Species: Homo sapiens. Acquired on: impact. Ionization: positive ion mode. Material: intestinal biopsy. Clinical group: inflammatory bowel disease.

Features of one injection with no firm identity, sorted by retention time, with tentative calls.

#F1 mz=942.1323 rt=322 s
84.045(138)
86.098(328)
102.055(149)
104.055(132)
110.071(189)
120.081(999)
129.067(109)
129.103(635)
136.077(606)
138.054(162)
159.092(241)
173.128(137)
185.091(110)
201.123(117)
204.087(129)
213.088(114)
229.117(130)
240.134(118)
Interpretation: Low-mass fragments fit 110.071 C5H8N3+, 102.055 C4H8NO2+, 84.045 C4H6NO+. Commonly read as 110.071 (histidine immonium), though other structures fit.

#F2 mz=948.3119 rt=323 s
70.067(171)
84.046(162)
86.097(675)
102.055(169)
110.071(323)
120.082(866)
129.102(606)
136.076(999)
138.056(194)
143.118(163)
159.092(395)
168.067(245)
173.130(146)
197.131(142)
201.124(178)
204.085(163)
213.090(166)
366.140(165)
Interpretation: Low-mass fragments fit 168.067 C8H10NO3+, 159.092 C10H11N2+, 138.056 C7H8NO2+, 110.071 C5H8N3+, 102.055 C4H8NO2+, 86.097 C5H12N+. Commonly read as 159.092 (tryptophan immonium), 110.071 (histidine immonium), 86.097 (leucine or isoleucine immonium), though other structures fit.

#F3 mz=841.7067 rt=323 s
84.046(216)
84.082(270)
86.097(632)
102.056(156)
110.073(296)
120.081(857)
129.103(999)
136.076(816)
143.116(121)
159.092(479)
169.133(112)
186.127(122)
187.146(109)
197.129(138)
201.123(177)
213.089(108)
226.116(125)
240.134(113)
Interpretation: Low-mass fragments fit 159.092 C10H11N2+, 86.097 C5H12N+, 84.082 C5H10N+. Commonly read as 159.092 (tryptophan immonium), 86.097 (leucine or isoleucine immonium), 84.082 (lysine or pipecolate immonium), though other structures fit.

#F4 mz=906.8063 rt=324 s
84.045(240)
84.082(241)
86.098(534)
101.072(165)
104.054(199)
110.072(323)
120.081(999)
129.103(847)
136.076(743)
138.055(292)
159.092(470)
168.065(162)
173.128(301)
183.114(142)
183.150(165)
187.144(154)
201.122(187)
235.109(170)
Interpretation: Low-mass fragments fit 159.092 C10H11N2+, 110.072 C5H8N3+, 84.045 C4H6NO+. Commonly read as 159.092 (tryptophan immonium), 110.072 (histidine immonium), 84.045 (glutamate or glutamine fragment), though other structures fit.

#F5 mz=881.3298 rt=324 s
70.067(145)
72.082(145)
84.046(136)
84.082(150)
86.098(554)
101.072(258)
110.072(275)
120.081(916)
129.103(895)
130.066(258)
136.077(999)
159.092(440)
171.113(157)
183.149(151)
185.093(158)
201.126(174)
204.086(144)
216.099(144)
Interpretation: Low-mass fragments fit 159.092 C10H11N2+, 130.066 C9H8N+, 110.072 C5H8N3+, 101.072 C4H9N2O+, 86.098 C5H12N+, 84.082 C5H10N+, 72.082 C4H10N+. Commonly read as 159.092 (tryptophan immonium), 130.066 (indole methylene), 110.072 (histidine immonium), though other structures fit.

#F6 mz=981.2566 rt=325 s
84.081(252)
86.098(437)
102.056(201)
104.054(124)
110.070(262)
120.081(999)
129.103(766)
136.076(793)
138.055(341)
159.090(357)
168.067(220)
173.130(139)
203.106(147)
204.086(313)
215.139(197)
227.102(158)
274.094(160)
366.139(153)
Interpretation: Low-mass fragments fit 168.067 C8H10NO3+, 102.056 C4H8NO2+, 86.098 C5H12N+, 84.081 C5H10N+. Commonly read as 86.098 (leucine or isoleucine immonium), 84.081 (lysine or pipecolate immonium), though other structures fit.

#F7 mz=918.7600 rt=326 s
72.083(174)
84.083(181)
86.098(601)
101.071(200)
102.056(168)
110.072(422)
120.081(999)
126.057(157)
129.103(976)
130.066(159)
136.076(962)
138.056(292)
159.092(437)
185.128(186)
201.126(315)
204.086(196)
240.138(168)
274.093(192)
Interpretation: Low-mass fragments fit 159.092 C10H11N2+, 138.056 C7H8NO2+, 130.066 C9H8N+, 110.072 C5H8N3+, 102.056 C4H8NO2+, 101.071 C4H9N2O+. Commonly read as 159.092 (tryptophan immonium), 130.066 (indole methylene), 110.072 (histidine immonium), though other structures fit.

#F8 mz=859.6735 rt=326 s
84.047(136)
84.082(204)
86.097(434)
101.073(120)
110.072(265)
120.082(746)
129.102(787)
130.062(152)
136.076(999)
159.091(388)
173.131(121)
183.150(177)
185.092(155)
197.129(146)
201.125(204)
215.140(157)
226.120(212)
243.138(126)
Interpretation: Low-mass fragments fit 86.097 C5H12N+, 84.082 C5H10N+. Commonly read as 86.097 (leucine or isoleucine immonium), 84.082 (lysine or pipecolate immonium), though other structures fit.

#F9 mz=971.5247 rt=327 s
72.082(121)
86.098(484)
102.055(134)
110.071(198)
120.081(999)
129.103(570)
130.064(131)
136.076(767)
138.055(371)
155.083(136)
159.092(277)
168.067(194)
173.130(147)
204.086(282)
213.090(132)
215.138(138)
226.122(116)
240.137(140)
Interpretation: Low-mass fragments fit 168.067 C8H10NO3+, 159.092 C10H11N2+, 102.055 C4H8NO2+, 86.098 C5H12N+, 72.082 C4H10N+. Commonly read as 159.092 (tryptophan immonium), 86.098 (leucine or isoleucine immonium), though other structures fit.

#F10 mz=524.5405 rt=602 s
256.265(262) C16H34NO+
257.263(33)
268.301(874) C18H38N+
269.304(165)
270.313(55)
286.315(43)
506.530(179) C34H68NO+ loss of H2O
507.535(79)
522.269(41)
522.598(999)
522.769(31)
524.542(44) C34H70NO2+ precursor
Interpretation: Likely formula C34H69NO2 ([M+H]+, ion C34H70NO2+). Confidence 0.99.
Ranked candidates for C34H69NO2 [M+H]+: N-[(2S,3R)-3-hydroxyoctadecan-2-yl]hexadecanamide, CCCCCCCCCCCCCCCC(=O)NC(C)C(O)CCCCCCCCCCCCCCC 0.30; other 0.70
